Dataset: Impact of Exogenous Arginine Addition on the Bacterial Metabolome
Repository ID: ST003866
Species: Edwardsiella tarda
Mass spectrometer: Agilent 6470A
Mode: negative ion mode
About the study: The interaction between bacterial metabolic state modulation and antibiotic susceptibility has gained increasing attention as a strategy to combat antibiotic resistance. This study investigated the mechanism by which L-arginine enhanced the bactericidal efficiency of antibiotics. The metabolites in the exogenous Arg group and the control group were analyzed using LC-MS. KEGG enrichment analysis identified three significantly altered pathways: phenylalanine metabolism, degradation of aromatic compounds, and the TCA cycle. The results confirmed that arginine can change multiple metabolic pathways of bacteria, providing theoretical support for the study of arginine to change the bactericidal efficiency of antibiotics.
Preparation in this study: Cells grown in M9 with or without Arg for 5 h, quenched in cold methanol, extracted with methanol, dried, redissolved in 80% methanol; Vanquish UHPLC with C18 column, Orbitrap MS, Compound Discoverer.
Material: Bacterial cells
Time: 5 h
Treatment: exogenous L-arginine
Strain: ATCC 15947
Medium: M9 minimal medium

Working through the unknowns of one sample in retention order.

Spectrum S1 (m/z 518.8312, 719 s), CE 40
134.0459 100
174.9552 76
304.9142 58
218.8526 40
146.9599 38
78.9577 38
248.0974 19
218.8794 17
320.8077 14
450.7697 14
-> Likely inorganic or metal-containing ion.

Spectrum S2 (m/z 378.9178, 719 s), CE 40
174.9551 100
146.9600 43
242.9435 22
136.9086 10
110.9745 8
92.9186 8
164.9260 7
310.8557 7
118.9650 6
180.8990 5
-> Likely inorganic or metal-containing ion.

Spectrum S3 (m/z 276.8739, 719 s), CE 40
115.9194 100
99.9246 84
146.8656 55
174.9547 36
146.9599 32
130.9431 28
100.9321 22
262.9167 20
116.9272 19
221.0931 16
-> Likely inorganic or metal-containing ion.

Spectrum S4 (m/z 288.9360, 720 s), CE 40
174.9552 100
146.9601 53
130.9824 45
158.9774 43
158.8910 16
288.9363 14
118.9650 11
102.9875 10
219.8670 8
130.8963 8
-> Likely inorganic or metal-containing ion.

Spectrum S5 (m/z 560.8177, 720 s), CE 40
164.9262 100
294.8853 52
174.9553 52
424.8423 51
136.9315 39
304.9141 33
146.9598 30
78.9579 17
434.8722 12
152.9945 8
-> Likely inorganic or metal-containing ion.

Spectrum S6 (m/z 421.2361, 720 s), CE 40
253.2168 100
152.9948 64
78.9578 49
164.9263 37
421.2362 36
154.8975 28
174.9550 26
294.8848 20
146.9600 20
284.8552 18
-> Main product ions: 253.2168 C16H29O2-, 152.9948 C3H6O5P-. Likely the lipid LPA 17:1 (C20H39O7P, [M-H]-).

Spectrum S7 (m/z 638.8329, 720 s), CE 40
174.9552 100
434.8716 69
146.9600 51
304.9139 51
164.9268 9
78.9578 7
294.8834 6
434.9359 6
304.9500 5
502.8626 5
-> Likely inorganic or metal-containing ion.

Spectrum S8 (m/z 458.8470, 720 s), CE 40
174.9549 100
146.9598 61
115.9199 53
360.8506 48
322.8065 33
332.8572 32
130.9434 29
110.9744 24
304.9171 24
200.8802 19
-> Likely inorganic or metal-containing ion.
